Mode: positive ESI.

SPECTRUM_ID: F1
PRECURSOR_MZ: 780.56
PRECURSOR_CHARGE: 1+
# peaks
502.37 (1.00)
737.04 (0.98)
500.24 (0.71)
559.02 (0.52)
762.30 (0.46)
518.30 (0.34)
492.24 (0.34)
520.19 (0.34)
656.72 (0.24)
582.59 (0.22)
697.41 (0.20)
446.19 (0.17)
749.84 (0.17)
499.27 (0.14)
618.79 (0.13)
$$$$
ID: Tentative composition C42H80NNaO8P+. This ion alone may not settle the call. tR 45.1 min. Collision energy 35.

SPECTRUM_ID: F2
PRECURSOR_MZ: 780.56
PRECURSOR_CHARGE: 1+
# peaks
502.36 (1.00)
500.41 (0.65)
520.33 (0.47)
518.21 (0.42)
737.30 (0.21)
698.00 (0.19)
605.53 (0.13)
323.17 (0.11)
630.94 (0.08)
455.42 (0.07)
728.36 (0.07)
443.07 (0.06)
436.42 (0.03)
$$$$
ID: Tentative composition C42H80NNaO8P+. tR 45.2 min. Collision energy 35.

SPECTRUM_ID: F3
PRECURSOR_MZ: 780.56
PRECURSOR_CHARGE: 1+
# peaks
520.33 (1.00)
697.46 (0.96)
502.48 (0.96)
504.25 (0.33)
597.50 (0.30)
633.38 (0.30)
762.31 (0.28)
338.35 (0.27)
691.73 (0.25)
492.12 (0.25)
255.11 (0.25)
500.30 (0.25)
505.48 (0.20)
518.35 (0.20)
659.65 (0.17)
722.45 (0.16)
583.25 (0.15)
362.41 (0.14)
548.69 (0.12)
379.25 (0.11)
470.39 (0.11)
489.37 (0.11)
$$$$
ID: A weak lead: PC 36:5, C44H79NO8P, [M]+. (p = 0.57). tR 47.6 min. Collision energy 35.

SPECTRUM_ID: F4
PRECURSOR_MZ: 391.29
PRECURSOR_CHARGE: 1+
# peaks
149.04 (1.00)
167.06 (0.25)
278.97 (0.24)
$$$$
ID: Likely siloxane background ion. (p = 0.95). tR 50.1 min. Collision energy 35.

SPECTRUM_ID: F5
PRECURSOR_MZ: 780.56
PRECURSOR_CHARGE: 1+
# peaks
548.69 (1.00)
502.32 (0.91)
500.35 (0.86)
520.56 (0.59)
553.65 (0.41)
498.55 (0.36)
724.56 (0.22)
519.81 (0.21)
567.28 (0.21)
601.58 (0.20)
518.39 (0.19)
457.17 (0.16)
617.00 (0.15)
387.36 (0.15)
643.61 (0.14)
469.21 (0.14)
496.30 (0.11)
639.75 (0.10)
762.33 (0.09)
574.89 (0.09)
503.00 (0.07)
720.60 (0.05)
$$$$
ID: Tentative composition C42H80NNaO8P+. This ion alone may not settle the call. tR 45.5 min. Collision energy 35.

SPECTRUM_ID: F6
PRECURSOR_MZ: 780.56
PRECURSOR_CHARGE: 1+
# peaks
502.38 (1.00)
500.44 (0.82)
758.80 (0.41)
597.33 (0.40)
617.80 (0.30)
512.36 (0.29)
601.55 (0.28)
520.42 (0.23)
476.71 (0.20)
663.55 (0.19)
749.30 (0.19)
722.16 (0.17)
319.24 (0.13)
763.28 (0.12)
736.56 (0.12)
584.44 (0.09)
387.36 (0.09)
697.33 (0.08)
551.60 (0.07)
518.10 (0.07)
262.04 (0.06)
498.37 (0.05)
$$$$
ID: Tentative composition C42H80NNaO8P+. This ion alone may not settle the call. tR 45.1 min. Collision energy 35.

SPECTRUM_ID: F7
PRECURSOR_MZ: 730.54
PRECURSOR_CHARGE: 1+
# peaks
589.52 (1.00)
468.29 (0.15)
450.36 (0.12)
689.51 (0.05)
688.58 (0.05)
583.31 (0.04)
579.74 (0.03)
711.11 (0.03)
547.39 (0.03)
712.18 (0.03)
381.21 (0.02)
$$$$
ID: Tentative composition C40H77NO8P+. (p = 0.56). tR 44.2 min. Collision energy 35.

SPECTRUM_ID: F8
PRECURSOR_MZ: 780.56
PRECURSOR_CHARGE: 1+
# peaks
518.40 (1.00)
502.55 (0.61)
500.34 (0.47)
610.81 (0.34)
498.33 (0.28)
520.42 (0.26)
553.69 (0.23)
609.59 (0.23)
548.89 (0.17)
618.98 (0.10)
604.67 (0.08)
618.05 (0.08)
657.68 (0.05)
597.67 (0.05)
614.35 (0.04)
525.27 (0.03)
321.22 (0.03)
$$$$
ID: Tentative composition C42H80NNaO8P+. tR 45.2 min. Collision energy 35.

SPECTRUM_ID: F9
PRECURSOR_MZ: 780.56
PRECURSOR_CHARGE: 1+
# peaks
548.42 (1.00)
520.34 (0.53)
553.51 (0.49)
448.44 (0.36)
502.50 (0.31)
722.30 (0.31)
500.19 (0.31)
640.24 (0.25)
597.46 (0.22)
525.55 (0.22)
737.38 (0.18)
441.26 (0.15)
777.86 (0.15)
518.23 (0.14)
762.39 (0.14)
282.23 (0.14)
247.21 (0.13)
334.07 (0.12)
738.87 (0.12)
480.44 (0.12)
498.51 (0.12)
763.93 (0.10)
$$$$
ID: A weak lead: PC 36:5, C44H79NO8P, [M]+. (p = 0.57). tR 47.7 min. Collision energy 35.

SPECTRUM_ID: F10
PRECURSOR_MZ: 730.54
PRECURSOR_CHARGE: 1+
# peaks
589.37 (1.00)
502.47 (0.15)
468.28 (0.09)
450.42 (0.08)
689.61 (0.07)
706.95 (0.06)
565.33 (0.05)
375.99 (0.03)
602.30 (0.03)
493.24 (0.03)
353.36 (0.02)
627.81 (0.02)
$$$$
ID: Tentative composition C40H77NO8P+. A better scan would help confirm this. tR 44.4 min. Collision energy 35.

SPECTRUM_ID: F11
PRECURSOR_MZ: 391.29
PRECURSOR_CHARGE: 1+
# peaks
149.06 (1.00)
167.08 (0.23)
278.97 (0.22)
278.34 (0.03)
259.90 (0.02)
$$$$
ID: Likely siloxane background ion. A better scan would help confirm this. (p = 0.93). tR 50.2 min. Collision energy 35.

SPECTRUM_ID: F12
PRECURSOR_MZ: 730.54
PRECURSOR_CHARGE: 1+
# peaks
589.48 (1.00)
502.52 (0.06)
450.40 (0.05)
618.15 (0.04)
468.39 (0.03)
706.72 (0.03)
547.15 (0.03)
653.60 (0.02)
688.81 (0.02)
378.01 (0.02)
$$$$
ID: Tentative composition C40H77NO8P+. A better scan would help confirm this. (p = 0.73). tR 44.0 min. Collision energy 35.

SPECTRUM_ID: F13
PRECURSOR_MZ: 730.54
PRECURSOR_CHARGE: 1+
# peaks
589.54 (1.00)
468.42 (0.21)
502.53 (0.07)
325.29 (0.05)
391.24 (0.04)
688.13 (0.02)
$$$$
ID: Tentative composition C40H77NO8P+. A better scan would help confirm this. tR 44.0 min. Collision energy 35.

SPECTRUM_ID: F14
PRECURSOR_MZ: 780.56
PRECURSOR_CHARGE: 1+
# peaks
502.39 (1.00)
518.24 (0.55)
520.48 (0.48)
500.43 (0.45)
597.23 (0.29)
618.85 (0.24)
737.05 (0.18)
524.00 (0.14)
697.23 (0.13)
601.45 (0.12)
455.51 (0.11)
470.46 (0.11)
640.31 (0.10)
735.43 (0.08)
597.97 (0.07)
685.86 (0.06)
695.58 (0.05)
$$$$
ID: Tentative composition C42H80NNaO8P+. tR 45.3 min. Collision energy 35.

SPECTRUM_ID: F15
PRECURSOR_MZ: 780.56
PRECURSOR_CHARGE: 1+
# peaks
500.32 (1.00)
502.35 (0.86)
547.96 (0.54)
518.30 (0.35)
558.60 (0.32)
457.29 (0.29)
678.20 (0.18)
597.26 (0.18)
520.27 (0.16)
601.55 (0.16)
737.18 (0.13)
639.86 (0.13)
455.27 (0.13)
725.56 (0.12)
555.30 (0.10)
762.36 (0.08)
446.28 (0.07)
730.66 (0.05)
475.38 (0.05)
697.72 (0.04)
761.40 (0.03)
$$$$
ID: Tentative composition C42H80NNaO8P+. This ion alone may not settle the call. tR 45.4 min. Collision energy 35.

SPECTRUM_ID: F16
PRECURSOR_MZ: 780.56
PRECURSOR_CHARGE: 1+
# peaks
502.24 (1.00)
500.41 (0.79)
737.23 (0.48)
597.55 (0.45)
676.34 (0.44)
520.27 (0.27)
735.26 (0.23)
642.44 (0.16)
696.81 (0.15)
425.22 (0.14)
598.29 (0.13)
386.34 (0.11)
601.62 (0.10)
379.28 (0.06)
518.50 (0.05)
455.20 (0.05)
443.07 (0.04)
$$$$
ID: Tentative composition C42H80NNaO8P+. This ion alone may not settle the call. tR 45.4 min. Collision energy 35.

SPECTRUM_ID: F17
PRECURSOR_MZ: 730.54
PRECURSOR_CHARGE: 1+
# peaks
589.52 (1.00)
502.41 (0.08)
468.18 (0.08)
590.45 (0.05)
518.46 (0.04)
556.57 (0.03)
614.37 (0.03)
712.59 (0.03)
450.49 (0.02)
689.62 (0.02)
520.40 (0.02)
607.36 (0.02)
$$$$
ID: Tentative composition C40H77NO8P+. (p = 0.74). tR 44.0 min. Collision energy 35.

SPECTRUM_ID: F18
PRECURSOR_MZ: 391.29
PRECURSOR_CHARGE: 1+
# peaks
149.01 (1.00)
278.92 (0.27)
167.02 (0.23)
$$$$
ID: Likely siloxane background ion. A better scan would help confirm this. (p = 0.93). tR 50.2 min. Collision energy 35.

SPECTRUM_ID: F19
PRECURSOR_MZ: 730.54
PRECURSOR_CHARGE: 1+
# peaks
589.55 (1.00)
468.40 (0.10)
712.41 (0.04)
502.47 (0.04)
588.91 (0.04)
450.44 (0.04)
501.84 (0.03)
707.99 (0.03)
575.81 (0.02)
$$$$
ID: Tentative composition C40H77NO8P+. A better scan would help confirm this. (p = 0.73). tR 44.1 min. Collision energy 35.

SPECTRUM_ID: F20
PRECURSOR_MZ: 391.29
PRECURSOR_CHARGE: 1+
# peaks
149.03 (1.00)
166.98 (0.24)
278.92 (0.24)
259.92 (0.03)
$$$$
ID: Likely siloxane background ion. A better scan would help confirm this. (p = 0.93). tR 50.1 min. Collision energy 35.

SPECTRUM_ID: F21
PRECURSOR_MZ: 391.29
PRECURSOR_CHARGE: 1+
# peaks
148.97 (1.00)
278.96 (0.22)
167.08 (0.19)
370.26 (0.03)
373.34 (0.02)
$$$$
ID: Likely siloxane background ion. A better scan would help confirm this. (p = 0.93). tR 50.1 min. Collision energy 35.

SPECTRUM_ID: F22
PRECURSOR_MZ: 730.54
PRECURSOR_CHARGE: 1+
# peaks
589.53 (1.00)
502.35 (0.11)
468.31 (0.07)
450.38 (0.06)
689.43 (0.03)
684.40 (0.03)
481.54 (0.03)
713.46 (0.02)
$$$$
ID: Tentative composition C40H77NO8P+. tR 44.2 min. Collision energy 35.

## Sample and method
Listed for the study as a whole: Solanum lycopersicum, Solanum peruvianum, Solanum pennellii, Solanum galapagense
Mass spectrometer: LTQ-FT (Thermo Fisher Scientific)
This injection: organism: Solanum peruvianum; tissue: fruit; cultivar: LA0372
Study: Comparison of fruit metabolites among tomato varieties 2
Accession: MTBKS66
